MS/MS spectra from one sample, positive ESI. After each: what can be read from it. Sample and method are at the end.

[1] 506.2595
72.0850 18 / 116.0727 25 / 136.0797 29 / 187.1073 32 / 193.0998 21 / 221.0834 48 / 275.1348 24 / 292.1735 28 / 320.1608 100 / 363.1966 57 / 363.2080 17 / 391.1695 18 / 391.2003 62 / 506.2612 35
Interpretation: Best ion formula, uncertain: C24H36N5O7+. It comes off at 321 s.
Ranked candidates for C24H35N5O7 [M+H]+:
- CC(C)C(NC(=O)C(CCC(N)=O)NC(=O)C(N)Cc1ccc(O)cc1)C(=O)N1CCCC1C(=O)O 6%
- CC(NC(=O)C(Cc1ccc(O)cc1)NC(=O)CNC(=O)C(N)C(C)C)C(=O)N1CCCC1C(=O)O (in silico) 5%
- CCC(C)C(NC(N)=O)C(=O)NC(Cc1ccc(O)cc1)C(=O)NC(C)C(=O)N1CCCC1C(=O)O (in silico) 3%
- something else 86%
Peaks:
- 187.1073 C8H15N2O3+
- 221.0834 C13H9N4+
- 275.1348 C10H19N4O5+
- 320.1608 C16H22N3O4+
- 363.1966 C22H25N3O2+•
- 363.2080 C23H27N2O2+
- 391.2003 C19H27N4O5+
- 506.2612 C24H36N5O7+ precursor

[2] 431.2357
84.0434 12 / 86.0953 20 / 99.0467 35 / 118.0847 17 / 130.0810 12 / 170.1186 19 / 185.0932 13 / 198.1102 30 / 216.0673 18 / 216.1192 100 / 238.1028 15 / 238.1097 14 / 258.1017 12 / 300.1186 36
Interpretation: The ion at 216.1192 would be the monomer if this is a proton-bound dimer. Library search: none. No confident formula. Low-mass fragments fit 170.1186 C9H16NO2+. It comes off at 323 s.

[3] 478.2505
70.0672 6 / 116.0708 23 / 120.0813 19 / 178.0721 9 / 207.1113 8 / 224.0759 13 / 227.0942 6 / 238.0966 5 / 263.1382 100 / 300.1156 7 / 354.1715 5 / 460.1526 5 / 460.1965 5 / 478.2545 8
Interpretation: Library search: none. No confident formula. Low-mass fragments fit 120.0813 C8H10N+, 116.0708 C5H10NO2+. Commonly read as 120.0813 (phenylalanine immonium), though other structures fit. It comes off at 323 s.

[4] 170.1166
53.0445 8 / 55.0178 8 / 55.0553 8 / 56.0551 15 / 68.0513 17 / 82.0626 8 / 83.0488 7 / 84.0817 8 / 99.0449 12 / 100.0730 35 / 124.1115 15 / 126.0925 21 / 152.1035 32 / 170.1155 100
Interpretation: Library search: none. No confident formula. Precursor loses CH2O2 to 124.1115. Low-mass fragments fit 126.0925 C7H12NO+, 99.0449 C5H7O2+, 84.0817 C5H10N+, 55.0178 C3H3O+. Commonly read as 84.0817 (lysine or pipecolate immonium), though other structures fit. It comes off at 323 s.

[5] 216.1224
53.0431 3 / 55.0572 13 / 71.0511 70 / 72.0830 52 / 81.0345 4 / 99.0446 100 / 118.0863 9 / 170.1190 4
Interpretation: Best ion formula, uncertain: C10H18NO4+. Another ion of the same compound would help confirm this. Some main peaks are unassigned, so the spectrum may be mixed. It comes off at 323 s.

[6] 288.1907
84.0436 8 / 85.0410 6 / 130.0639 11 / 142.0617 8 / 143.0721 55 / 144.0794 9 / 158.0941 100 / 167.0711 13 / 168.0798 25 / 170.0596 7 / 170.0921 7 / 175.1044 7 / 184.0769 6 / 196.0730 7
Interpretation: Best ion formula, uncertain: C13H26N3O4+. The call may need more than this one scan. It comes off at 324 s.

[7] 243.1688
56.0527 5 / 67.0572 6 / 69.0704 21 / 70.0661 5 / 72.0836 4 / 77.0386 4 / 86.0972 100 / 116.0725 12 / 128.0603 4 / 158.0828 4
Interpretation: Likely formula C12H22N2O3 ([M+H]+, ion C12H23N2O3+). Likely class: Carboxylic acids and derivatives. It comes off at 324 s.
Peaks:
- 69.0704 C5H9+
- 70.0661 C4H8N+
- 86.0972 C5H12N+

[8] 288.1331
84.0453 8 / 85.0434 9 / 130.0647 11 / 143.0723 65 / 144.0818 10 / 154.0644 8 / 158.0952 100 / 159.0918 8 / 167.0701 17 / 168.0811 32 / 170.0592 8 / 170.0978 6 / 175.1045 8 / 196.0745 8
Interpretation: Ion formula C15H18N3O3+; adduct and structure open. Likely class: Carboxylic acids and derivatives. It comes off at 324 s.
Peaks:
- 84.0453 C4H6NO+
- 130.0647 C9H8N+
- 143.0723 C10H9N+•
- 144.0818 C10H10N+
- 154.0644 C11H8N+
- 159.0918 C10H11N2+
- 167.0701 C9H11O3+
- 168.0811 C12H10N+
- 170.0592 C11H8NO+
- 170.0978 C12H12N+

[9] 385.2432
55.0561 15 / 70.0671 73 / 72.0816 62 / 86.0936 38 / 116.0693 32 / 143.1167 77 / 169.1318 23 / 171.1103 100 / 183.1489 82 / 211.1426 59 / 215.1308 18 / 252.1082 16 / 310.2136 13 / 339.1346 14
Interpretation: Best ion formula, uncertain: C18H33N4O5+. A better scan would help confirm this. It comes off at 325 s.

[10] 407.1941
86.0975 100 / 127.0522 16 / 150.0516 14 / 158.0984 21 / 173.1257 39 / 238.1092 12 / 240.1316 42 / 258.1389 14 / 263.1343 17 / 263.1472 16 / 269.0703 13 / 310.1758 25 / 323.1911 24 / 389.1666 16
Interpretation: Likely formula C16H30N4O6S ([M+H]+, ion C16H31N4O6S+). Likely class: Polypeptides. A better scan would help confirm this. It comes off at 325 s.
Peaks:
- 86.0975 C5H12N+
- 150.0516 C3H8N3O4+
- 238.1092 C12H16NO4+
- 310.1758 C15H24N3O4+ (loss of CH7NO2S)

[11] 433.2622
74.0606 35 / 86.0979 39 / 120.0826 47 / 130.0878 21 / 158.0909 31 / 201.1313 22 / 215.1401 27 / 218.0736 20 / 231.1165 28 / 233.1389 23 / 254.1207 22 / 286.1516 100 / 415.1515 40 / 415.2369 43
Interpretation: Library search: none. No confident formula. Low-mass fragments fit 74.0606 C3H8NO+. It comes off at 325 s.

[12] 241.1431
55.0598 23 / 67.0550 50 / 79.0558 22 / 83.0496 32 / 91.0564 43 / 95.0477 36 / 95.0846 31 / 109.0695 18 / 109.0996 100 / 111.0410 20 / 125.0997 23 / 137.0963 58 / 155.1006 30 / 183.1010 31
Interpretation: Best ion formula, uncertain: C13H21O4+. Some main peaks are unassigned, so the spectrum may be mixed. It comes off at 325 s.

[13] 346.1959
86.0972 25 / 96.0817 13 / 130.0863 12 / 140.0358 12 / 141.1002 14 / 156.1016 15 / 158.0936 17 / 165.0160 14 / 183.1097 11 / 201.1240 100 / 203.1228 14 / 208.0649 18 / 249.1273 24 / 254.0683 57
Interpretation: Best ion formula, uncertain: C15H28N3O6+. It comes off at 326 s.
Ranked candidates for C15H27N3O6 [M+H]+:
- Leu-Asp-Val, CC(C)CC(N)C(=O)NC(CC(=O)O)C(=O)NC(C(=O)O)C(C)C 18%
- Asp-Leu-Val, CC(C)CC(NC(=O)C(N)CC(=O)O)C(=O)NC(C(=O)O)C(C)C 9%
- Asp-Ile-Val, CCC(C)C(NC(=O)C(N)CC(=O)O)C(=O)NC(C(=O)O)C(C)C 5%
- something else 68%
Peaks:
- 86.0972 C5H12N+
- 96.0817 C6H10N+
- 130.0863 C6H12NO2+
- 156.1016 C8H14NO2+
- 158.0936 C6H12N3O2+
- 201.1240 C9H17N2O3+

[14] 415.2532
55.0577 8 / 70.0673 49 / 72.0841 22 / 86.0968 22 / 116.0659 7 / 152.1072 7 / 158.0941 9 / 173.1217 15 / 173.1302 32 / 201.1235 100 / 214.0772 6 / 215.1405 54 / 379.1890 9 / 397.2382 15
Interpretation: Likely formula C19H34N4O6 ([M+H]+, ion C19H35N4O6+). A better scan would help confirm this. It comes off at 326 s.
Peaks:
- 86.0968 C5H12N+
- 152.1072 C9H14NO+
- 201.1235 C9H17N2O3+
- 215.1405 C10H19N2O3+

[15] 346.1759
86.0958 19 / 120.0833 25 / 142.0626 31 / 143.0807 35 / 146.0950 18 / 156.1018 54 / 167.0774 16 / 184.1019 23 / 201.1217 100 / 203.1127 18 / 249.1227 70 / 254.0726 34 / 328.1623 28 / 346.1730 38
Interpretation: Best ion formula, uncertain: C18H24N3O4+. It comes off at 327 s.

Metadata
Source given for the study: vinegar
Instrument: Agilent 5977B,  TripleTOF5600
Sample metadata: material: commercial vinegar
Project: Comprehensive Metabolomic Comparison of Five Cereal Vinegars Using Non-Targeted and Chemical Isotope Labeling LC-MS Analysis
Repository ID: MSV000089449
